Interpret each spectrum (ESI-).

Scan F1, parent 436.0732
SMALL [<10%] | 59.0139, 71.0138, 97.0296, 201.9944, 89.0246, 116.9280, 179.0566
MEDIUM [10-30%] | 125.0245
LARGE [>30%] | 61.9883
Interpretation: Tentative formulas, best first: C15H18NO14- 0.90. Under C15H18NO14-: fragments: 125.0245 C6H5O3-, 59.0139 C2H3O2-. Collision energy 27.5.

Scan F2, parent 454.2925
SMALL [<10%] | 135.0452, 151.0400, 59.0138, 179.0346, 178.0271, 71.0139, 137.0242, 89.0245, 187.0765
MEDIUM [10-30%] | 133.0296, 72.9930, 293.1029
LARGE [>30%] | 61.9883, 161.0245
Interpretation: By mass alone: 151.0400 C8H7O3-, 72.9930 C2HO3-, 59.0138 C2H3O2-. Collision energy 27.5.

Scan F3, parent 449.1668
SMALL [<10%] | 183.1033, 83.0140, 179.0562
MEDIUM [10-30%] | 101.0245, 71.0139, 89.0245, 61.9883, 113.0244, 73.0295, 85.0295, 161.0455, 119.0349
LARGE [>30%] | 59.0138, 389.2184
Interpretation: Ion formula probably C19H29O12-. (p = 0.64). Collision energy 27.5.
Fragment ions: 59.0138 C2H3O2-; 71.0139 C3H3O2-; 73.0295 C3H5O2-; 83.0140 C4H3O2-; 85.0295 C4H5O2-; 89.0245 C3H5O3-; 101.0245 C4H5O3-; 113.0244 C5H5O3-; 119.0349 C4H7O4-; 161.0455 C6H9O5-; 179.0562 C6H11O6-; 183.1033 C10H15O3-

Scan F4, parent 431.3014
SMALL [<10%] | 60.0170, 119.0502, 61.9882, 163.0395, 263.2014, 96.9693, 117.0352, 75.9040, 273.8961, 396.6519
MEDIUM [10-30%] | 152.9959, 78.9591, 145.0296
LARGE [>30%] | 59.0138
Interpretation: Tentative formulas, best first: C23H43O7- 0.78. Under C23H43O7-: peaks explained: 145.0296 C9H5O2-, 59.0138 C2H3O2-. Collision energy 27.5.

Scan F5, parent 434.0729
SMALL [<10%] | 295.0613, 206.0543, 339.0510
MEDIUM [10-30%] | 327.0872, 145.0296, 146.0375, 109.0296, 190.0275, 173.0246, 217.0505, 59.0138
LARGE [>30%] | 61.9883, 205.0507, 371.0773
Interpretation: By mass alone: 109.0296 C6H5O2-, 59.0138 C2H3O2-. Collision energy 27.5.

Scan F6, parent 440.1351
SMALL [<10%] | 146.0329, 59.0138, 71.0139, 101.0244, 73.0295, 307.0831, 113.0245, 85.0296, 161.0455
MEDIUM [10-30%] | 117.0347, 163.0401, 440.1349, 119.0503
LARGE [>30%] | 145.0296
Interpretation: Tentatively N#CC(OC1OC(CO)C(OC(=O)C=Cc2ccc(O)cc2)C(O)C1O)c1ccccc1 or a related isomer (C23H23NO8, [M-H]-). (p = 0.52). Collision energy 27.5.
Structure candidates for C23H23NO8 [M-H]-, most likely first: N#CC(OC1OC(CO)C(OC(=O)C=Cc2ccc(O)cc2)C(O)C1O)c1ccccc1, p=0.21; none of these, p=0.79
Fragment ions: 59.0138 C2H3O2-; 117.0347 C8H5O-; 119.0503 C8H7O-; 145.0296 C9H5O2-; 163.0401 C9H7O3-; 440.1349 C23H22NO8- (precursor)

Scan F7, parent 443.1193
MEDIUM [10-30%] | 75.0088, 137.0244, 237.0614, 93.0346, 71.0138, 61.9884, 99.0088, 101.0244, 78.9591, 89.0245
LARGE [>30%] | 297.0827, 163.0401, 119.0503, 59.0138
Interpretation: By mass alone: 137.0244 C7H5O3-, 101.0244 C4H5O3-, 99.0088 C4H3O3-, 93.0346 C6H5O-, 89.0245 C3H5O3-, 75.0088 C2H3O3-, 71.0138 C3H3O2-, 59.0138 C2H3O2-. Often a marker: 137.0244 (hydroxybenzoate), 93.0346 (phenolate); isomers are possible. Tentative formulas, best first: C13H24N4O11P- 0.12. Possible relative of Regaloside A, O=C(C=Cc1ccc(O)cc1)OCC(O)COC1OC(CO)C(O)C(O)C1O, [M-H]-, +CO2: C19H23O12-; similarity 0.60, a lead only. Collision energy 27.5.

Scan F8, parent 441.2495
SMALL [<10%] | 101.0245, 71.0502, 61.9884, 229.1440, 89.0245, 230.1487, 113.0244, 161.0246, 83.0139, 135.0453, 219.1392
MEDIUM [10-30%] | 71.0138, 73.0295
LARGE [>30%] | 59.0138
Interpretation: C23H37O8-; most likely C23H38O8 as [M-H]-. No structure assigned. (p = 0.89). Collision energy 27.5.
Fragment ions: 59.0138 C2H3O2-; 71.0138 C3H3O2-; 71.0502 C4H7O-; 73.0295 C3H5O2-; 89.0245 C3H5O3-; 101.0245 C4H5O3-

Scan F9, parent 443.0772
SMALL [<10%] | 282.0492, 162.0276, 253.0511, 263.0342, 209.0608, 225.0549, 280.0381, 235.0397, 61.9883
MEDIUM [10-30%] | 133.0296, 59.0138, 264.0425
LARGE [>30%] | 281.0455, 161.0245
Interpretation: Ion formula probably C25H15O8-. (p = 0.86). Collision energy 27.5.
Fragment ions: 59.0138 C2H3O2-; 133.0296 C8H5O2-; 161.0245 C9H5O3-; 209.0608 C14H9O2-; 253.0511 C15H9O4-; 281.0455 C16H9O5-

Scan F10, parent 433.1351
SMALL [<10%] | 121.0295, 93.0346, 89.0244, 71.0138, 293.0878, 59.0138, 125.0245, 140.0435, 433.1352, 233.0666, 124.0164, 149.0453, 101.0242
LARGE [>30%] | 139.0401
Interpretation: Tentatively OCc1ccc(OC2OC(COC3OCC(O)(CO)C3O)C(O)C(O)C2O)c(O)c1 or a related isomer (C18H26O12, [M-H]-). Likely class: Organooxygen compounds. (p = 0.51). Collision energy 27.5.
Structure candidates for C18H26O12 [M-H]-, most likely first: OCc1ccc(OC2OC(COC3OCC(O)(CO)C3O)C(O)C(O)C2O)c(O)c1, p=0.35; none of these, p=0.65
Fragment ions: 59.0138 C2H3O2-; 71.0138 C3H3O2-; 89.0244 C3H5O3-; 93.0346 C6H5O-; 121.0295 C7H5O2-; 125.0245 C6H5O3-; 139.0401 C7H7O3-; 293.0878 C11H17O9-; 433.1352 C18H25O12- (precursor)

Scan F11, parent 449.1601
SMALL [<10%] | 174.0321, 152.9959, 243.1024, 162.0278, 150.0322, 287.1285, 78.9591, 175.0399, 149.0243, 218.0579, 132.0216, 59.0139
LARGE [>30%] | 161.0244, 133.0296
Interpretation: Tentative formulas, best first: C20H26N4O6P- 0.13. Collision energy 27.5.

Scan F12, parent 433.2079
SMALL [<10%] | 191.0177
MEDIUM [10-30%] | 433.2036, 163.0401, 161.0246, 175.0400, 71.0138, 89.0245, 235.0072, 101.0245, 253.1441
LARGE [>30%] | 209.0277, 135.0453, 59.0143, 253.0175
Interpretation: Ion formula probably C20H33O10-. (p = 0.62). Collision energy 27.5.
Structure candidates for C19H32O8 [M+HCOO]-, most likely first: Phlomuroside, CC(C=CC12OC1(C)CC(O)CC2(C)C)OC1OC(CO)C(O)C(O)C1O, p=0.04; 5a,6a-Epoxy-7E-megastigmene-3a,9e-diol 3-glucoside, CC(O)C=CC12OC1(C)CC(OC1OC(CO)C(O)C(O)C1O)CC2(C)C, p=0.03; Dihydroroseoside, CC(C=CC1(O)C(C)CC(=O)CC1(C)C)OC1OC(CO)C(O)C(O)C1O, p=0.03; none of these, p=0.90
Fragment ions: 59.0143 C2H3O2-; 71.0138 C3H3O2-; 89.0245 C3H5O3-; 101.0245 C4H5O3-; 135.0453 C8H7O2-; 161.0246 C9H5O3-; 163.0401 C9H7O3-; 175.0400 C10H7O3-

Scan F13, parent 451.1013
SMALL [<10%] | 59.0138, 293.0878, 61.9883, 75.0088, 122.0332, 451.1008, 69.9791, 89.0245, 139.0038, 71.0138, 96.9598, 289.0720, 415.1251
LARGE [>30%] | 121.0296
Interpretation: By mass alone: 59.0138 C2H3O2-. Tentative formulas, best first: C20H23N2O6S2- 0.09. Collision energy 27.5.

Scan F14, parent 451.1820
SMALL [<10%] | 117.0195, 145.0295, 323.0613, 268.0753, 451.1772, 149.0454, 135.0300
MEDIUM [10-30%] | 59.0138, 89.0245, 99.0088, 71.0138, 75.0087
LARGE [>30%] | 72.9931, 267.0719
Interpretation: Ion formula probably C19H31O12-. (p = 0.66). Collision energy 27.5.
Fragment ions: 59.0138 C2H3O2-; 71.0138 C3H3O2-; 72.9931 C2HO3-; 75.0087 C2H3O3-; 89.0245 C3H5O3-; 99.0088 C4H3O3-; 117.0195 C4H5O4-; 145.0295 C9H5O2-; 267.0719 C9H15O9-

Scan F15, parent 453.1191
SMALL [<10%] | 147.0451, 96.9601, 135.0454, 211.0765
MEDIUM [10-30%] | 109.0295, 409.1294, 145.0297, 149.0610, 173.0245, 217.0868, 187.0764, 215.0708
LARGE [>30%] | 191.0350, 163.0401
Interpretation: Ion formula probably C24H21O9-. (p = 0.82). Collision energy 27.5.
Fragment ions: 109.0295 C6H5O2-; 135.0454 C8H7O2-; 145.0297 C9H5O2-; 147.0451 C9H7O2-; 149.0610 C9H9O2-; 163.0401 C9H7O3-; 187.0764 C12H11O2-; 191.0350 C10H7O4-; 211.0765 C14H11O2-; 217.0868 C13H13O3-; 409.1294 C23H21O7- loss of CO2

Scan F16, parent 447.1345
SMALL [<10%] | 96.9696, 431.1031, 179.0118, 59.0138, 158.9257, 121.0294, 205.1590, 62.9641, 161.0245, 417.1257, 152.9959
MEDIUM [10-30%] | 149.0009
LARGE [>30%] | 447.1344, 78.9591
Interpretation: Ion formula probably C19H29O8P2-. (p = 0.57). Collision energy 27.5.
Structure candidates for C19H30O8P2 [M-H]-, most likely first: CC(C)(C)c1ccc(OP2(=O)OCC3(COP(=O)(O)OC3)CO2)c(C(C)(C)C)c1, p=0.47; none of these, p=0.53
Fragment ions: 59.0138 C2H3O2-; 78.9591 O3P-; 96.9696 H2O4P-; 149.0009 C4H6O4P-; 179.0118 C5H8O5P-; 431.1031 C18H25O8P2- loss of CH4; 447.1344 C19H29O8P2- (precursor)

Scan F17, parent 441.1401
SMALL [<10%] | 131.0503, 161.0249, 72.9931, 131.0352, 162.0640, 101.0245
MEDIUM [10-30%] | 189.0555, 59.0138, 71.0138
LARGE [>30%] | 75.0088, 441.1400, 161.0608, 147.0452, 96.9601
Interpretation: Ion formula probably C20H25O11-. (p = 0.75). Collision energy 27.5.
Fragment ions: 59.0138 C2H3O2-; 71.0138 C3H3O2-; 72.9931 C2HO3-; 75.0088 C2H3O3-; 131.0503 C9H7O-; 147.0452 C9H7O2-; 161.0249 C9H5O3-; 161.0608 C10H9O2-; 189.0555 C11H9O3-; 441.1400 C20H25O11- (precursor)

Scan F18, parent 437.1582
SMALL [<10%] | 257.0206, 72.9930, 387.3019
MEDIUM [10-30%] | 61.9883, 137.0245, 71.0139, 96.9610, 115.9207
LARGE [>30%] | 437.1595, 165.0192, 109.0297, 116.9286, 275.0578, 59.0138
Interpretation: By mass alone: 165.0192 C8H5O4-, 109.0297 C6H5O2-, 72.9930 C2HO3-, 71.0139 C3H3O2-, 59.0138 C2H3O2-. Collision energy 27.5.

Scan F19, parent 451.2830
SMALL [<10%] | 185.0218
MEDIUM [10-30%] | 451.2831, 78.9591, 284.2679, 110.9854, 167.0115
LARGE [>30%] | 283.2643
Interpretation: [M-H]- of C22H45O7P; probably CCCCCCCCCCCCCCCCCC(=O)OCC(O)COP(=O)(O)OC or a near isomer. Likely class: Glycerophospholipids. (p = 0.72). Collision energy 27.5.
Structure candidates for C22H45O7P [M-H]-, most likely first: CCCCCCCCCCCCCCCCCC(=O)OCC(O)COP(=O)(O)OC, p=0.72; CCCCCCCCCCCCCCCCCC(=O)OC(CO)COP(=O)(O)OC (in silico), p=0.03; none of these, p=0.25
Fragment ions: 78.9591 O3P-; 110.9854 CH4O4P-; 167.0115 C4H8O5P-; 283.2643 C18H35O2-; 451.2831 C22H44O7P- (precursor)

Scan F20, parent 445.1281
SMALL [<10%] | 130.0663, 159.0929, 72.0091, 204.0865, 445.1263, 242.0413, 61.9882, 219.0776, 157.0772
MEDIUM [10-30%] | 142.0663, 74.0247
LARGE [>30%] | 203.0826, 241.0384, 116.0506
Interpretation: By mass alone: 159.0929 C10H11N2-, 142.0663 C10H8N-, 130.0663 C9H8N-, 116.0506 C8H6N-, 74.0247 C2H4NO2-, 72.0091 C2H2NO2-. Collision energy 27.5.

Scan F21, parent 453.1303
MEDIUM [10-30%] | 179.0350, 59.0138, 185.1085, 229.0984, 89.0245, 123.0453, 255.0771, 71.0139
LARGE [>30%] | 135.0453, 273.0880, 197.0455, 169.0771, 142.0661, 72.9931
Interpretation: Tentative formulas, best first: C23H21N2O8- 0.66. The first would be C23H22N2O8 as [M-H]-. Under C23H21N2O8-: fragments: 273.0880 C14H13N2O4-, 229.0984 C13H13N2O2-, 197.0455 C9H9O5-, 185.1085 C12H13N2-, 179.0350 C9H7O4-, 169.0771 C11H9N2-, 142.0661 C10H8N-, 135.0453 C8H7O2-, 123.0453 C7H7O2-, 89.0245 C3H5O3-, 72.9931 C2HO3-, 71.0139 C3H3O2-, 59.0138 C2H3O2-. Collision energy 27.5.

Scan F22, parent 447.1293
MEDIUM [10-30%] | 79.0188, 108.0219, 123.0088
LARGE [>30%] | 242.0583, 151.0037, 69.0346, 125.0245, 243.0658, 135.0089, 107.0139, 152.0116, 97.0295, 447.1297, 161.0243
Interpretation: Tentatively CC(=O)OC1C(Oc2ccc(O)cc2C(=O)OCc2ccccc2)OC(CO)C(O)C1O or a related isomer (C22H24O10, [M-H]-). Likely class: Organooxygen compounds. (p = 0.52). Collision energy 27.5.
Fragment ions: 69.0346 C4H5O-; 79.0188 C5H3O-; 97.0295 C5H5O2-; 108.0219 C6H4O2-•; 125.0245 C6H5O3-; 152.0116 C7H4O4-•; 161.0243 C9H5O3-; 242.0583 C14H10O4-•; 447.1297 C22H23O10- (precursor)

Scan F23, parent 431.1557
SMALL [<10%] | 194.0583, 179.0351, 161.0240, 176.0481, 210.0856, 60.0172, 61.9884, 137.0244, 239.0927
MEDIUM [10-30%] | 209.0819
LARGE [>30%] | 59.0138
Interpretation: [M+CH3COO]- of C17H24O9; probably Syringin, COc1cc(C=CCO)cc(OC)c1OC1OC(CO)C(O)C(O)C1O or a near isomer. Likely class: Organooxygen compounds. (p = 0.72). Collision energy 27.5.
Structure candidates for C17H24O9 [M+CH3COO]-, most likely first: Syringin, COc1cc(C=CCO)cc(OC)c1OC1OC(CO)C(O)C(O)C1O, p=0.72; COc1ccc(C=CCO)c(OC)c1OC1OC(CO)C(O)C(O)C1O, p=0.05; COc1cc(C=CCO)c(OC)c(OC2OC(CO)C(O)C(O)C2O)c1, p=0.04; none of these, p=0.19
Fragment ions: 59.0138 C2H3O2-; 179.0351 C9H7O4-; 209.0819 C11H13O4-

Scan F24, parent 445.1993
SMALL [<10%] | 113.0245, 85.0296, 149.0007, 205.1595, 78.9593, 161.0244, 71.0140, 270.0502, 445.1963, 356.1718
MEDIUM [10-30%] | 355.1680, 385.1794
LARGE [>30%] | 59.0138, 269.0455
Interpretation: Neutral losses: C2H4O2 to 385.1794. By mass alone: 113.0245 C5H5O3-, 85.0296 C4H5O2-, 59.0138 C2H3O2-. Collision energy 27.5.

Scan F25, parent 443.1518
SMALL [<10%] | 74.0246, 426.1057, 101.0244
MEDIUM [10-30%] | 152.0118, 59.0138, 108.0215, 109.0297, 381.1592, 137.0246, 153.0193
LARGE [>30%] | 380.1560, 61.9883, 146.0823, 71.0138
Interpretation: Tentative formulas, best first: C15H27N2O13- 0.75. Under C15H27N2O13-: assigned ions: 153.0193 C7H5O4-, 146.0823 C6H12NO3-, 137.0246 C7H5O3-, 109.0297 C6H5O2-, 101.0244 C4H5O3-, 74.0246 C2H4NO2-, 71.0138 C3H3O2-, 59.0138 C2H3O2-. Collision energy 27.5.

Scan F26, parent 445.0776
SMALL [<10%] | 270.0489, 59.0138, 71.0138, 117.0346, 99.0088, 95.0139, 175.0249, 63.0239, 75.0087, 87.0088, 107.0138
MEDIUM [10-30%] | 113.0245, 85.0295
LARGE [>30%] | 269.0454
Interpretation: [M-H]- of C21H18O11; probably apigenin-7-O-glucuronide, O=C(O)C1OC(Oc2cc(O)c3c(=O)cc(-c4ccc(O)cc4)oc3c2)C(O)C(O)C1O or a near isomer. Likely class: Flavonoids. (p = 0.82). Collision energy 27.5.
Structure candidates for C21H18O11 [M-H]-, most likely first: 5,7,2'-Trihydroxyflavone 7-glucuronide, O=C(O)C1OC(Oc2cc(O)c3c(=O)cc(-c4ccccc4O)oc3c2)C(O)C(O)C1O, p=0.20; apigenin-7-O-glucuronide, O=C(O)C1OC(Oc2cc(O)c3c(=O)cc(-c4ccc(O)cc4)oc3c2)C(O)C(O)C1O, p=0.13; O=C(O)C1OC(Oc2cc(O)c3c(=O)c(-c4ccc(O)cc4)coc3c2)C(O)C(O)C1O, p=0.03; none of these, p=0.64
Fragment ions: 59.0138 C2H3O2-; 71.0138 C3H3O2-; 85.0295 C4H5O2-; 95.0139 C5H3O2-; 99.0088 C4H3O3-; 113.0245 C5H5O3-; 117.0346 C8H5O-; 269.0454 C15H9O5-

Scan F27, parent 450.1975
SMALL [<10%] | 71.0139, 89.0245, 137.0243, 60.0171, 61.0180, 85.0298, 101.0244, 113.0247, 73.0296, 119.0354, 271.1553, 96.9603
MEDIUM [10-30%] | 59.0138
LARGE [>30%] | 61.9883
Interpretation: Tentative formulas, best first: C19H32NO11- 0.79. Under C19H32NO11-: fragment formulas: 89.0245 C3H5O3-, 71.0139 C3H3O2-, 59.0138 C2H3O2-. Collision energy 27.5.

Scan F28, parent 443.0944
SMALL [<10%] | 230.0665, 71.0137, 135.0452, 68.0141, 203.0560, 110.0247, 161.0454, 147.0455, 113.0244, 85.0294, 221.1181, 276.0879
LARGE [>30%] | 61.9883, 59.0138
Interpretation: By mass alone: 71.0137 C3H3O2-, 59.0138 C2H3O2-. Collision energy 27.5.

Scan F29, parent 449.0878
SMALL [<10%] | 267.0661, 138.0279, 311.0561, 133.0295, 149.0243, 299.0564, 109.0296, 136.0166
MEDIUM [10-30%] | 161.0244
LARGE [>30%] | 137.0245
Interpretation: Tentative formulas, best first: C16H21N2O11S- 0.10. Collision energy 27.5.

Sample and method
Species named by the depositors: Perilla frutescens
Mass spectrometer: Q Exactive
Title: Reference metabolome of Perilla frutescens, several tissues, redundant spectra removed
